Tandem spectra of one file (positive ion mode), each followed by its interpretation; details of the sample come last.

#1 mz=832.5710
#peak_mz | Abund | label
86.0947 | 206 | C5H12N+
146.9786 | 921 | 
184.0705 | 1000 | 
362.9158 | 162 | 
649.5090 | 723 | 
649.5499 | 166 | 
650.5775 | 439 | 
651.5176 | 194 | 
652.5935 | 810 | 
653.5917 | 225 | 
695.1377 | 202 | 
773.4817 | 182 | 
775.5600 | 217 | 
776.5759 | 206 | 
807.5523 | 182 | 
808.5690 | 178 | 
830.5524 | 206 | 
832.5712 | 838 | C46H84NNaO8P+ (precursor)
-> Ion formula probably C46H84NNaO8P+. Another ion of the same compound would help confirm this. Confidence 0.80. RT = 16.6 min Energy setting: 20.

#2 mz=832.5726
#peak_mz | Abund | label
86.0944 | 158 | C5H12N+
146.9793 | 761 | 
148.9231 | 158 | 
184.0709 | 1000 | 
390.2833 | 158 | 
647.4948 | 179 | 
648.4941 | 161 | 
649.5089 | 393 | 
650.5070 | 161 | 
650.5733 | 663 | 
652.5892 | 712 | 
774.4987 | 158 | C42H74NNaO8P+ (loss of C4H10)
774.5670 | 277 | 
775.5092 | 165 | 
776.5840 | 295 | 
782.5538 | 158 | 
830.5549 | 260 | 
832.5705 | 474 | C46H84NNaO8P+ (precursor)
-> Ion formula probably C46H84NNaO8P+. Class: Glycerophospholipids. Another ion of the same compound would help confirm this. Confidence 0.87. RT = 16.6 min Energy setting: 20.

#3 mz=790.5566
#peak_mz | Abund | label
60.0806 | 26 | 
61.0834 | 33 | 
124.9989 | 38 | 
146.9788 | 28 | 
184.0712 | 1000 | C5H15NO4P+
185.0745 | 135 | 
186.0751 | 51 | 
187.0764 | 39 | 
193.0827 | 26 | 
597.4741 | 32 | 
607.5023 | 40 | 
608.5062 | 28 | 
725.5490 | 26 | 
780.5453 | 47 | 
787.1813 | 35 | 
788.5954 | 243 | 
788.6596 | 149 | 
790.5604 | 59 | C42H81NO10P+ (precursor)
-> C42H81NO10P+; most likely C42H80NO10P as [M+H]+. No structure assigned. Class: Glycerophospholipids. This scan alone may not settle the call. Confidence 0.87. RT = 16.6 min Energy setting: 20.

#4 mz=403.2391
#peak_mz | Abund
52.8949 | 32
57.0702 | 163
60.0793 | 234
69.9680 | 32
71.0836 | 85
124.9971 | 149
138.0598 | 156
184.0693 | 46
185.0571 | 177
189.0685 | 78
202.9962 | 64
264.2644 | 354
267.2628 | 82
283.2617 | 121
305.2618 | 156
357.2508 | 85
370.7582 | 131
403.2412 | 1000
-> Losses from the precursor: H3PO4 to 305.2618. Small ions: 71.0836 C5H11+, 60.0793 C3H10N+, 57.0702 C4H9+. RT = 16.6 min Energy setting: 20.

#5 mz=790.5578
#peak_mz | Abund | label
124.9984 | 59 | C2H6O4P+
146.9794 | 167 | 
184.0713 | 1000 | C5H15NO4P+
185.0760 | 101 | 
185.0934 | 35 | 
186.0742 | 32 | 
255.1542 | 38 | 
345.2787 | 31 | 
352.3292 | 42 | 
597.4740 | 40 | 
603.5270 | 35 | 
605.5418 | 64 | 
607.5028 | 32 | 
781.5328 | 30 | 
788.5975 | 267 | 
788.6609 | 174 | 
788.6906 | 33 | 
790.5610 | 80 | C42H81NO10P+ (precursor)
-> C42H81NO10P+; most likely C42H80NO10P as [M+H]+. No structure assigned. Class: Glycerophospholipids. This scan alone may not settle the call. Confidence 0.87. The spectrum may be mixed. RT = 16.7 min Energy setting: 20.

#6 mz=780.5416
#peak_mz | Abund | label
41.0379 | 33 | C3H5+
43.0535 | 31 | C3H7+
86.0958 | 38 | C5H12N+
109.0976 | 37 | 
124.9983 | 29 | 
146.9798 | 702 | C2H5NaO4P+
184.0718 | 626 | 
441.2269 | 39 | 
465.2280 | 86 | 
575.4949 | 185 | 
576.4976 | 77 | 
577.5188 | 64 | 
597.4795 | 179 | 
598.4811 | 90 | 
599.4894 | 143 | 
721.4697 | 97 | C39H71NaO8P+ (loss of C3H9N)
723.4827 | 45 | C39H73NaO8P+ (loss of C3H7N)
780.5400 | 1000 | C42H80NNaO8P+ (precursor)
-> Tentatively the lipid PC 34:2 (C42H80NO8P, [M+Na]+). Confidence 0.66. RT = 16.7 min Energy setting: 20.

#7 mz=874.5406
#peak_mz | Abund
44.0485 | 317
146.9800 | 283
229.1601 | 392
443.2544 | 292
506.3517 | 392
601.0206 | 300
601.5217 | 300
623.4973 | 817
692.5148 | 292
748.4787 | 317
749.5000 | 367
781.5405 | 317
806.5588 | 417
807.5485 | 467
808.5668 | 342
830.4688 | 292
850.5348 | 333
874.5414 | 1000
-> Small ions: 44.0485 C2H6N+. RT = 16.7 min Energy setting: 20.

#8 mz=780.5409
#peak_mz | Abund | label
57.0704 | 77 | C4H9+
109.1002 | 46 | C8H13+
124.9977 | 99 | 
146.9799 | 698 | C2H5NaO4P+
184.0712 | 983 | 
185.0762 | 93 | 
239.2329 | 48 | C16H31O+
575.4949 | 243 | 
576.4986 | 85 | 
577.5147 | 84 | 
597.4796 | 164 | 
598.4791 | 127 | 
598.5386 | 47 | 
599.4925 | 107 | 
721.4711 | 99 | C39H71NaO8P+ (loss of C3H9N)
722.4729 | 85 | C38H70NNaO8P+ (loss of C4H10)
724.4879 | 47 | C38H72NNaO8P+ (loss of C4H8)
780.5403 | 1000 | C42H80NNaO8P+ (precursor)
-> Ion formula probably C42H80NNaO8P+. Class: Glycerophospholipids. Confidence 0.62. RT = 16.7 min Energy setting: 20.

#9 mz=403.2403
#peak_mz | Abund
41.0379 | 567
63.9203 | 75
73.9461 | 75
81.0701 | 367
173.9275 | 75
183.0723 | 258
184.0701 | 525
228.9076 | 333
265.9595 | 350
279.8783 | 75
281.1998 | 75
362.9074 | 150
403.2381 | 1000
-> Small ions: 81.0701 C6H9+, 41.0379 C3H5+. RT = 16.7 min Energy setting: 20.

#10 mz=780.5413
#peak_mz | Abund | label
67.0589 | 28 | 
86.0952 | 58 | C5H12N+
124.9973 | 44 | 
146.9797 | 571 | C2H5NaO4P+
184.0701 | 657 | 
575.4977 | 69 | 
576.5013 | 58 | 
577.5091 | 29 | 
578.5084 | 41 | 
597.4778 | 182 | 
598.4799 | 42 | 
599.4962 | 65 | 
721.4692 | 49 | C39H71NaO8P+ (loss of C3H9N)
723.4849 | 41 | C39H73NaO8P+ (loss of C3H7N)
724.4829 | 35 | C38H72NNaO8P+ (loss of C4H8)
758.5654 | 45 | 
778.5269 | 38 | 
780.5392 | 1000 | C42H80NNaO8P+ (precursor)
-> Ion formula probably C42H80NNaO8P+. Class: Glycerophospholipids. Confidence 0.62. RT = 16.7 min Energy setting: 20.

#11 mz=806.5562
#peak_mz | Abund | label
124.9983 | 65 | C2H6O4P+
146.9794 | 818 | 
184.0710 | 1000 | C5H15NO4P+
491.2503 | 91 | C27H40O6P+
601.5110 | 236 | 
602.5142 | 84 | 
603.5273 | 178 | 
604.5345 | 76 | C35H75NO4P+
623.4921 | 323 | 
624.4924 | 135 | 
625.5095 | 234 | 
626.5103 | 69 | 
626.5740 | 169 | 
747.4870 | 132 | C43H72O8P+ (loss of C3H9N)
749.4996 | 79 | C43H74O8P+ (loss of C3H7N)
780.5399 | 112 | 
782.5525 | 116 | 
806.5566 | 996 | C46H81NO8P+ (precursor)
-> C46H81NO8P+; most likely C46H80NO8P as [M+H]+. No structure assigned. Class: Glycerophospholipids. This scan alone may not settle the call. Confidence 0.85. RT = 16.7 min Energy setting: 20.

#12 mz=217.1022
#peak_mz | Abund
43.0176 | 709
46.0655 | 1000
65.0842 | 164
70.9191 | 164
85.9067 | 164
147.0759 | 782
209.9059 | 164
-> Small ions: 46.0655 C2H8N+, 43.0176 C2H3O+. RT = 16.7 min Energy setting: 20.

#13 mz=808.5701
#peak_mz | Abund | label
86.0949 | 46 | C5H12N+
146.9799 | 480 | C2H5NaO4P+
184.0708 | 1000 | 
185.0752 | 65 | 
601.5096 | 85 | 
603.5258 | 120 | 
623.4918 | 111 | 
625.5066 | 138 | 
626.5088 | 51 | 
626.5773 | 77 | 
627.5800 | 45 | C39H80O3P+
652.5923 | 69 | 
747.4826 | 78 | 
749.4984 | 45 | C41H75NaO8P+ (loss of C3H9N)
750.5663 | 34 | 
780.5435 | 37 | 
806.5551 | 484 | 
808.5696 | 454 | C44H84NNaO8P+ (precursor)
-> Ion formula probably C44H84NNaO8P+. Another ion of the same compound would help confirm this. Confidence 0.80. RT = 16.7 min Energy setting: 20.

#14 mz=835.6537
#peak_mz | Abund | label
131.0842 | 99 | 
146.9791 | 465 | 
176.1481 | 111 | 
184.0704 | 1000 | 
229.0511 | 109 | 
650.5732 | 308 | 
651.5183 | 173 | 
652.5977 | 378 | 
653.5956 | 330 | 
654.6136 | 121 | 
745.2366 | 97 | 
764.5984 | 97 | 
768.5456 | 103 | 
776.5795 | 276 | 
777.5882 | 147 | C43H83N2NaO6P+ (loss of C4H10)
780.5388 | 107 | 
833.5830 | 143 | 
835.6562 | 594 | C47H93N2NaO6P+ (precursor)
-> The ion is C47H93N2NaO6P+. This scan alone may not settle the call. Confidence 0.91. RT = 16.7 min Energy setting: 20.

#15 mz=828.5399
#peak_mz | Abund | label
120.9849 | 69 | 
133.0984 | 79 | 
146.9801 | 233 | 
184.0711 | 1000 | C5H15NO4P+
185.0728 | 87 | 
202.1639 | 72 | 
349.1881 | 92 | C20H30O3P+
459.1700 | 80 | 
500.3016 | 72 | 
577.5111 | 69 | 
642.4987 | 87 | 
661.4474 | 72 | 
780.5417 | 71 | 
806.5582 | 151 | 
808.5783 | 279 | 
810.5841 | 223 | 
824.5731 | 79 | 
828.5401 | 245 | C48H79NO8P+ (precursor)
-> C48H79NO8P+; most likely C48H78NO8P as [M+H]+. No structure assigned. Class: Glycerophospholipids. This scan alone may not settle the call. Confidence 0.79. The spectrum may be mixed. RT = 16.7 min Energy setting: 20.

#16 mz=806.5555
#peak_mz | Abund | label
146.9791 | 904 | 
184.0709 | 747 | C5H15NO4P+
185.0739 | 107 | 
601.5119 | 87 | 
603.5273 | 91 | 
621.4733 | 77 | 
623.4898 | 259 | 
624.4935 | 134 | 
625.5029 | 185 | 
626.5752 | 66 | 
627.5816 | 81 | 
747.4840 | 96 | C43H72O8P+ (loss of C3H9N)
748.4815 | 83 | C42H71NO8P+ (loss of C4H10)
749.4987 | 62 | 
780.5444 | 74 | C44H79NO8P+ (loss of C2H2)
781.5490 | 62 | 
804.5449 | 76 | 
806.5573 | 1000 | C46H81NO8P+ (precursor)
-> The ion is C46H81NO8P+. Class: Glycerophospholipids. This scan alone may not settle the call. Confidence 0.94. RT = 16.7 min Energy setting: 20.

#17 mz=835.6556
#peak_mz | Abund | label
146.9791 | 1000 | 
176.0623 | 108 | 
184.0706 | 978 | 
185.0755 | 122 | 
251.9892 | 104 | 
650.5048 | 171 | 
651.5266 | 130 | 
652.5283 | 143 | 
652.5907 | 605 | 
653.6031 | 329 | 
776.5850 | 299 | C44H84NNaO6P+ (loss of C3H9N)
777.5815 | 137 | C43H83N2NaO6P+ (loss of C4H10)
791.4289 | 127 | 
809.6255 | 114 | 
832.5600 | 106 | 
833.5793 | 124 | 
833.6380 | 187 | 
835.6604 | 494 | C47H93N2NaO6P+ (precursor)
-> Ion formula probably C47H93N2NaO6P+. Class: Sphingolipids. This scan alone may not settle the call. Confidence 0.90. RT = 16.7 min Energy setting: 20.

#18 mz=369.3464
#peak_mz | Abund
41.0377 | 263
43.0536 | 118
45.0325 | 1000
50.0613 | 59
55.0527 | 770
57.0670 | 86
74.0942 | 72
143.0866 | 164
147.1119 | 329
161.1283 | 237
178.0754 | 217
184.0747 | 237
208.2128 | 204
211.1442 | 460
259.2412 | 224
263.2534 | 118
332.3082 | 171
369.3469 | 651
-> Small ions: 74.0942 C4H12N+, 55.0527 C4H7+, 45.0325 C2H5O+, 43.0536 C3H7+, 41.0377 C3H5+. RT = 16.7 min Energy setting: 20.

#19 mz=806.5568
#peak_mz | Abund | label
124.9987 | 50 | C2H6O4P+
146.9794 | 801 | 
184.0712 | 678 | C5H15NO4P+
465.2322 | 56 | 
601.5052 | 66 | 
603.5231 | 102 | 
604.5299 | 58 | C38H70NO4+
623.4940 | 272 | 
624.4961 | 123 | 
624.5598 | 70 | 
625.5056 | 198 | 
747.4804 | 51 | 
748.4858 | 61 | C42H71NO8P+ (loss of C4H10)
749.4969 | 73 | 
750.5619 | 52 | 
780.5467 | 116 | C44H79NO8P+ (loss of C2H2)
804.5398 | 71 | 
806.5562 | 1000 | C46H81NO8P+ (precursor)
-> The ion is C46H81NO8P+. Class: Glycerophospholipids. This scan alone may not settle the call. Confidence 0.94. RT = 16.7 min Energy setting: 20.

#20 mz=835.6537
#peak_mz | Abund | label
146.9792 | 270 | 
184.0704 | 760 | 
185.0725 | 130 | 
242.0023 | 117 | 
398.2613 | 121 | 
495.1512 | 102 | 
650.5765 | 225 | 
651.5268 | 173 | 
651.5807 | 158 | 
652.5909 | 756 | 
653.5962 | 345 | 
654.6044 | 175 | 
775.4886 | 102 | 
776.5812 | 212 | C44H84NNaO6P+ (loss of C3H9N)
781.5377 | 97 | 
833.5777 | 140 | 
833.6542 | 235 | 
835.6565 | 1000 | C47H93N2NaO6P+ (precursor)
-> Ion formula probably C47H93N2NaO6P+. This scan alone may not settle the call. Confidence 0.71. RT = 16.7 min Energy setting: 20.

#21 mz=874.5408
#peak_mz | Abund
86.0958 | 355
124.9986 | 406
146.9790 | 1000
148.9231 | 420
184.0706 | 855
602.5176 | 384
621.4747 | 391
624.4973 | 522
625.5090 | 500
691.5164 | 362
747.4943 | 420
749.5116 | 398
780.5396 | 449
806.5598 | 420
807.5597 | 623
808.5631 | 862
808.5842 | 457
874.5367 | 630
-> Small ions: 86.0958 C5H12N+. RT = 16.7 min Energy setting: 20.

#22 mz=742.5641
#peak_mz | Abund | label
124.9982 | 56 | C2H6O4P+
144.0629 | 51 | C6H10NO3+
146.9824 | 42 | C4H4O4P+
149.1297 | 53 | 
184.0702 | 1000 | C5H15NO4P+
264.2657 | 54 | C18H34N+
279.2632 | 57 | 
370.3474 | 39 | 
439.3881 | 44 | 
472.9167 | 34 | 
531.4884 | 35 | 
557.4930 | 31 | 
559.4543 | 51 | 
599.4972 | 31 | 
603.5242 | 35 | 
682.4377 | 49 | 
724.5936 | 34 | 
742.5640 | 350 | C42H81NO7P+ (precursor)
-> C42H81NO7P+; most likely C42H80NO7P as [M+H]+. No structure assigned. Confidence 0.75. RT = 16.7 min Energy setting: 20.

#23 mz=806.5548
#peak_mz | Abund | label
124.9970 | 122 | 
146.9797 | 855 | 
175.1463 | 56 | C13H19+
184.0706 | 1000 | C5H15NO4P+
185.0732 | 97 | 
601.5134 | 111 | 
602.5164 | 89 | 
603.5305 | 106 | 
604.5262 | 55 | C38H70NO4+
623.4900 | 255 | 
624.4915 | 120 | 
625.5109 | 183 | 
626.5104 | 79 | 
626.5787 | 99 | 
749.4992 | 55 | C43H74O8P+ (loss of C3H7N)
780.5384 | 119 | 
804.5329 | 151 | 
806.5558 | 974 | C46H81NO8P+ (precursor)
-> C46H81NO8P+; most likely C46H80NO8P as [M+H]+. No structure assigned. Class: Glycerophospholipids. This scan alone may not settle the call. Confidence 0.83. RT = 16.7 min Energy setting: 20.

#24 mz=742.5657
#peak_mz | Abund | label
124.9987 | 78 | C2H6O4P+
166.0606 | 46 | C5H13NO3P+
184.0707 | 1000 | C5H15NO4P+
282.2729 | 50 | 
369.3481 | 48 | C27H45+
374.1946 | 56 | 
376.2134 | 38 | 
424.9886 | 57 | 
502.4895 | 52 | 
539.4901 | 39 | 
551.5013 | 40 | C35H67O4+
600.5005 | 47 | 
668.4885 | 52 | 
703.5685 | 38 | 
725.3071 | 133 | 
726.3827 | 54 | 
740.5470 | 72 | 
742.5659 | 212 | C42H81NO7P+ (precursor)
-> Ion formula probably C42H81NO7P+. Confidence 0.58. RT = 16.7 min Energy setting: 20.

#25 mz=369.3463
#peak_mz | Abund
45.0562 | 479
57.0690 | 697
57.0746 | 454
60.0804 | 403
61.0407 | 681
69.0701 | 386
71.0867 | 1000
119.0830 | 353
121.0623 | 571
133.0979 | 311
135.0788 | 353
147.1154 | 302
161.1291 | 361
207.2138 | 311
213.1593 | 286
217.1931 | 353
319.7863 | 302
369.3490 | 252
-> Small ions: 71.0867 C5H11+, 69.0701 C5H9+, 60.0804 C3H10N+, 57.0690 C4H9+. Tentative formulas, best first: C22H45N2O2+ (score 0.49, explains 74%). RT = 16.7 min Energy setting: 20.

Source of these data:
Organism or sample type: Homo sapiens
MS platform: Bruker TIMS tof MS
Material: urine
Extract: FASP filtrate
Sample: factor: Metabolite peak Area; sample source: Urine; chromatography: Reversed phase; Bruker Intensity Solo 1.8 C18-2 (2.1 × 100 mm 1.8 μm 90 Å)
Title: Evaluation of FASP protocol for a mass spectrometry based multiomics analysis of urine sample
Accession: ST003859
